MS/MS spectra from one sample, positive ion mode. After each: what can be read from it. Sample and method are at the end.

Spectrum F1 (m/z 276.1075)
60.0452(9)[C2H6NO+] 86.0969(6)[C5H12N+ (C6H6O7 lost)] 90.9268(6) 98.0606(11)[C5H8NO+ (C6H10O6 lost)] 126.0550(21)[C6H8NO2+ (C5H10O5 lost)] 134.1667(8) 138.0546(100)[C7H8NO2+ (C4H10O5 lost)] 144.0651(25)[C6H10NO3+ (C5H8O4 lost)] 168.0660(9)[C8H10NO3+ (C3H8O4 lost)] 179.0669(6) 186.0746(11)
Interpretation: Likely N-Acetylmuramic Acid, CC(=O)NC1C(O)OC(CO)C(O)C1OC(C)C(=O)O or a close isomer (C11H19NO8, [M+H-H2O]+). Class: Organooxygen compounds. Eluted at 316 s.
Structure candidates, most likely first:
  N-Acetylmuramic Acid, CC(=O)NC1C(O)OC(CO)C(O)C1OC(C)C(=O)O as [M+H-H2O]+ (0.38)
  CC(O)=NC1C2OCC(O2)C(O)C1OC(C)C(=O)O as [M+H]+ (0.13)
  other (0.49)

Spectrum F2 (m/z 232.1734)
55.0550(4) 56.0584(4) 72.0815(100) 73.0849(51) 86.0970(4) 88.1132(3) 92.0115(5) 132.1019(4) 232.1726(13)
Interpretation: Likely formula C11H22N2O3 ([M+H]+, ion C11H23N2O3+). Class: Carboxylic acids and derivatives. What was isolated is the M+1 isotope of that ion. Eluted at 369 s.

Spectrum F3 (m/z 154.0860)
68.9434(9) 69.0402(5) 78.1119(5) 80.0453(5) 91.0550(7)[C7H7+ (CH5NO2 lost)] 108.0811(6)[C7H10N+ (CH2O2 lost)] 125.0601(14)[C7H9O2+ (CH3N lost)] 126.0911(6)[C7H12NO+ (CO lost)] 130.9818(11) 137.0595(28)[C8H9O2+ (NH3 lost)] 154.0860(100)[C8H12NO2+ (precursor)]
Interpretation: Likely formula C8H11NO2 ([M+H]+, ion C8H12NO2+). Eluted at 392 s.
Structure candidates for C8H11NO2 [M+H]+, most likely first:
  Dopamine, NCCc1ccc(O)c(O)c1 (0.22)
  5-(2-aminoethyl)benzene-1,3-diol, NCCc1cc(O)cc(O)c1 (0.07)
  other (0.71)

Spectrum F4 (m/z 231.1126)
59.6461(6) 61.7358(6) 62.1427(6) 72.0815(12)[C4H10N+ (C9H5NO2 lost)] 170.5471(9) 214.0859(82)[C13H12NO2+ (NH3 lost)] 220.4397(8) 231.1123(100)[C13H15N2O2+ (precursor)]
Interpretation: Composition C13H15N2O2+; not identified further. Eluted at 433 s.

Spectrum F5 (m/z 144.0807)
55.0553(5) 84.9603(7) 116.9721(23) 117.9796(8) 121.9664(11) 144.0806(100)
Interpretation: Best ion formula, uncertain: C10H10N+. Eluted at 433 s.

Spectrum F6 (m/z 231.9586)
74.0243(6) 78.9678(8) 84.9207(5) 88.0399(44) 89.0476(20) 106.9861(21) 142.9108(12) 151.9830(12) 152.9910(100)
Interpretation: No formula scored well. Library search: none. Eluted at 448 s.

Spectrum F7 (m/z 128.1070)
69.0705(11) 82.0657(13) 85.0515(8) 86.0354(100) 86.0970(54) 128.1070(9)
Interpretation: Composition C7H14NO+; not identified further. Eluted at 554 s.

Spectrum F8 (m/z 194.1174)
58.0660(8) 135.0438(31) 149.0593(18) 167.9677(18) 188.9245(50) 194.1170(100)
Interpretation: Composition C11H16NO2+; not identified further. Eluted at 598 s.

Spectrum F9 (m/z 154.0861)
62.0074(5) 68.9436(8) 71.9298(7) 73.9743(6) 74.8843(6) 91.0546(16)[C7H7+ (CH5NO2 lost)] 106.8500(6) 108.0811(100)[C7H10N+ (CH2O2 lost)] 120.0971(6) 126.0911(34)[C7H12NO+ (CO lost)] 130.9816(13) 136.0755(24)[C8H10NO+ (H2O lost)] 148.9767(14) 154.0859(85)[C8H12NO2+ (precursor)]
Interpretation: Best ion formula, uncertain: C8H12NO2+. The call may need more than this one scan. Eluted at 601 s.

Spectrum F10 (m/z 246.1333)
54.0177(5) 86.0970(100)[C5H12N+ (C6H8O5 lost)] 92.0042(6) 132.1017(11)[C6H14NO2+ (C5H6O3 lost)] 169.2036(7) 182.1173(11)[C10H16NO2+ (CH2O2 + H2O lost)] 200.1279(24)[C10H18NO3+ (CH2O2 lost)]
Interpretation: Likely formula C11H19NO5 ([M+H]+, ion C11H20NO5+). Class: Carboxylic acids and derivatives. Eluted at 602 s.
Structure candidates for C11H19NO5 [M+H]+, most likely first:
  2-(4-carboxybutanoylamino)-4-methylpentanoic acid, CC(C)CC(NC(=O)CCCC(=O)O)C(=O)O (0.16)
  other (0.84)

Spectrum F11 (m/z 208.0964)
120.0808(100)[C8H10N+ (C3H4O3 lost)] 162.0909(13)[C10H12NO+ (CH2O2 lost)] 166.0856(25)
Interpretation: Tentatively N-acetylphenylalanine, CC(=O)NC(Cc1ccccc1)C(=O)O (C11H13NO3, [M+H]+). The call may need more than this one scan. Eluted at 657 s.
Structure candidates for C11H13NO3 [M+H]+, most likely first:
  N-acetylphenylalanine, CC(=O)NC(Cc1ccccc1)C(=O)O (0.57)
  other (0.43)

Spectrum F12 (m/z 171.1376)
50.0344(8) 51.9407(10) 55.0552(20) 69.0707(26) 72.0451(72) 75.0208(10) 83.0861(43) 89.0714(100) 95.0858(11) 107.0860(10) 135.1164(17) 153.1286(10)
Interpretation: Likely formula C10H18O2 ([M+H]+, ion C10H19O2+). Eluted at 843 s.

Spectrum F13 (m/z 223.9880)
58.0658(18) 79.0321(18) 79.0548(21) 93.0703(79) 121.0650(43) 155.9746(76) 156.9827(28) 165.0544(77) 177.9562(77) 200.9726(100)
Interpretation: No formula scored well. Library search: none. Eluted at 858 s.

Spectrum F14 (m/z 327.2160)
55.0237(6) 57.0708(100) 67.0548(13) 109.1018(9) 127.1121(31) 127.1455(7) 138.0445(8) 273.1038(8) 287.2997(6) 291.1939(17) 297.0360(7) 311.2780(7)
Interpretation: By mass alone: 127.1121 C8H15O+, 109.1018 C8H13+, 67.0548 C5H7+. No formula scored well. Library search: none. Eluted at 1003 s.

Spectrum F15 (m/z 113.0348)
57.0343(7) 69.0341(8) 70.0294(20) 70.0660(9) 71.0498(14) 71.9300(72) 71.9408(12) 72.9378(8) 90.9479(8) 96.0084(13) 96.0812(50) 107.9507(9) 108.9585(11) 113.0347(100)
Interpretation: Best ion formula, uncertain: C4H5N2O2+. Eluted at 1057 s.

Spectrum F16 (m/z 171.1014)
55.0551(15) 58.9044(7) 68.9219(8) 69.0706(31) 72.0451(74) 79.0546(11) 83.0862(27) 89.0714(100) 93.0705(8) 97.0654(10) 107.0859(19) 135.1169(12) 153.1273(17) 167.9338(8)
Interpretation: Composition C9H15O3+; not identified further. Eluted at 1080 s.

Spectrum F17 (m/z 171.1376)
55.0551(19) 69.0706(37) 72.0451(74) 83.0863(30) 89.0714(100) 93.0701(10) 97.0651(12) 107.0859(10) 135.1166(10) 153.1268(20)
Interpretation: Likely formula C10H18O2 ([M+H]+, ion C10H19O2+). Eluted at 1082 s.

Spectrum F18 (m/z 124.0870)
54.0346(2)[C3H4N+ (C3H6N2 lost)] 55.9351(1) 55.9702(1) 71.0610(2)[C3H7N2+ (C3H3N lost)] 72.9379(2) 83.0610(5)[C4H7N2+ (C2H3N lost)] 124.0870(100)[C6H10N3+ (precursor)]
Interpretation: Best ion formula, uncertain: C6H10N3+. Class: Organonitrogen compounds. Eluted at 1253 s.

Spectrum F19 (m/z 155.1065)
67.0551(61)[C5H7+ (C4H8O2 lost)] 71.0498(7)[C4H7O+ (C5H8O lost)] 81.0342(10)[C5H5O+ (C4H10O lost)] 81.0706(11)[C6H9+ (C3H6O2 lost)] 90.9483(10) 95.0497(16)[C6H7O+ (C3H8O lost)] 95.0858(15)[C7H11+ (C2H4O2 lost)] 107.0855(9)[C8H11+ (CH4O2 lost)] 109.1015(100)[C8H13+ (CH2O2 lost)] 113.9639(21) 127.0751(12)[C7H11O2+ (C2H4 lost)] 131.9745(25) 137.0960(17)[C9H13O+ (H2O lost)] 155.1057(9)[C9H15O2+ (precursor)]
Interpretation: Likely formula C9H14O2 ([M+H]+, ion C9H15O2+). Eluted at 1337 s.

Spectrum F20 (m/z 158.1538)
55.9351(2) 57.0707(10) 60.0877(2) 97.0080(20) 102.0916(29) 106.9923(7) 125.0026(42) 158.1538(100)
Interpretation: Likely formula C9H19NO ([M+H]+, ion C9H20NO+). Eluted at 1371 s.

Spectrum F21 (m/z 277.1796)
67.0552(6)[C5H7+] 81.0704(14)[C6H9+ (C11H16O3 lost)] 93.0704(7)[C7H9+ (C10H16O3 lost)] 107.0857(8)[C8H11+ (C9H14O3 lost)] 111.0444(15)[C6H7O2+ (C11H18O lost)] 117.0703(7)[C9H9+ (C8H16O3 lost)] 121.1016(8)[C9H13+ (C8H12O3 lost)] 133.1018(7)[C10H13+ (C7H12O3 lost)] 135.1169(7)[C10H15+ (C7H10O3 lost)] 137.0596(100)[C8H9O2+ (C9H16O lost)] 145.0644(17)[C10H9O+ (C7H16O2 lost)] 151.0753(7)[C9H11O2+ (C8H14O lost)] 161.0965(6)[C11H13O+ (C6H12O2 lost)] 177.0907(39)[C11H13O2+ (C6H12O lost)]
Interpretation: Tentatively shogaol, CCCCCC=CC(=O)CCc1ccc(O)c(OC)c1 or a related isomer (C17H24O3, [M+H]+). Class: Phenols. Eluted at 1442 s.

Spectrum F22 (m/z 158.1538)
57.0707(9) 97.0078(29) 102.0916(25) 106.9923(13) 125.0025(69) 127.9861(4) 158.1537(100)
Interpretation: Likely formula C9H19NO ([M+H]+, ion C9H20NO+). Eluted at 1484 s.

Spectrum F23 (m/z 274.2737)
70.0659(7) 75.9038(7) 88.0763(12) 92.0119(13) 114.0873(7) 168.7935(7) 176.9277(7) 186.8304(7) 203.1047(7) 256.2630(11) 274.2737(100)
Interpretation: Composition C16H36NO2+; not identified further. Eluted at 1493 s.

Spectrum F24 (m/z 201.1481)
57.0343(27)[C3H5O+ (C8H16O2 lost)] 57.0685(13) 57.0708(100)[C4H9+ (C7H12O3 lost)] 85.1011(16)[C6H13+ (C5H8O3 lost)] 127.1117(29)[C8H15O+ (C3H6O2 lost)] 134.8741(20) 188.0742(16) 201.1487(47)[C11H21O3+ (precursor)]
Interpretation: Composition C11H21O3+; not identified further. A better scan would help confirm this. Eluted at 1497 s.

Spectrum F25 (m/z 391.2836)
57.0708(8)[C4H9+] 71.0863(12)[C5H11+] 145.1011(15)[C11H13+] 149.0232(100)[C8H5O3+] 149.1325(5)[C11H17+] 167.0337(9)[C8H7O4+] 199.1467(4) 213.1633(4) 215.1790(4) 309.2575(25)[C23H33+ (CH6O4 lost)] 337.2524(7)[C24H33O+ (3 H2O lost)] 355.2623(20) 373.2730(14) 391.2818(5)[C24H39O4+ (precursor)]
Interpretation: Likely 12-Ketolithocholic acid, CC(CCC(=O)O)C1CCC2C3CCC4CC(O)CCC4(C)C3CC(=O)C12C or a close isomer (C24H38O4, [M+H]+). Class: Steroids and steroid derivatives. Eluted at 1619 s.
Structure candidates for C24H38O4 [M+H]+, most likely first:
  12-Ketolithocholic acid, CC(CCC(=O)O)C1CCC2C3CCC4CC(O)CCC4(C)C3CC(=O)C12C (0.17)
  3beta-Hydroxy-11-oxo-5beta-cholan-24-oic Acid, CC(CCC(=O)O)C1CCC2C3CCC4CC(O)CCC4(C)C3C(=O)CC12C (0.12)
  3alpha,7beta-Dihydroxy-5beta-chol-22-en-24-oic Acid, CC(C=CC(=O)O)C1CCC2C3C(O)CC4CC(O)CCC4(C)C3CCC12C (0.06)
  7beta-Hydroxy-12-oxo-5beta-cholan-24-oic Acid, CC(CCC(=O)O)C1CCC2C3C(O)CC4CCCCC4(C)C3CC(=O)C12C (0.05)
  other (0.60)

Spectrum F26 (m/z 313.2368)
69.0706(9)[C5H9+] 79.0549(12)[C6H7+] 81.0704(16)[C6H9+] 85.1018(15)[C6H13+] 95.0861(37)[C7H11+] 107.0862(15)[C8H11+] 109.1015(18)[C8H13+] 113.0963(24)[C7H13O+] 135.9856(8) 151.1113(7)[C10H15O+ (C8H18O3 lost)] 165.1275(16)[C11H17O+ (C7H16O3 lost)] 232.1750(8) 277.2163(36)[C18H29O2+ (2 H2O lost)] 295.2263(100)
Interpretation: Composition C18H33O4+; not identified further. Eluted at 1645 s.

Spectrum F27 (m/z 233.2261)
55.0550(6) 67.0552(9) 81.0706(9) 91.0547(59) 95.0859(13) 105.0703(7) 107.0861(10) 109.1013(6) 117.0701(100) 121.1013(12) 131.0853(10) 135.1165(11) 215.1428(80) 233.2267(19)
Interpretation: Best ion formula, uncertain: C17H29+. The call may need more than this one scan. Eluted at 1955 s.

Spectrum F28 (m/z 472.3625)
55.8919(6) 124.1375(6) 236.1488(100)[C10H22NO5+] 260.1590(6) 387.0802(6) 454.3498(13) 472.3641(52)[C26H50NO6+ (precursor)]
Interpretation: Best ion formula, uncertain: C26H50NO6+. Eluted at 1981 s.

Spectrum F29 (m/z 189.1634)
55.0551(26)[C4H7+ (C10H14 lost)] 56.9657(60) 57.0707(9)[C4H9+ (C10H12 lost)] 69.0707(34)[C5H9+ (C9H12 lost)] 81.0707(9)[C6H9+ (C8H12 lost)] 83.0861(15)[C6H11+ (C8H10 lost)] 91.0547(9)[C7H7+ (C7H14 lost)] 95.0858(13)[C7H11+ (C7H10 lost)] 105.0702(17)[C8H9+ (C6H12 lost)] 107.0861(8)[C8H11+ (C6H10 lost)] 119.0856(19)[C9H11+ (C5H10 lost)] 133.1009(27)[C10H13+ (C4H8 lost)] 147.1169(17)[C11H15+ (C3H6 lost)] 189.1634(100)[C14H21+ (precursor)]
Interpretation: Composition C14H21+; not identified further. Eluted at 2033 s.

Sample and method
Instrument: Q Exactive
Method: iterative inclusion list acquisition
Material: sewage sludge
Study: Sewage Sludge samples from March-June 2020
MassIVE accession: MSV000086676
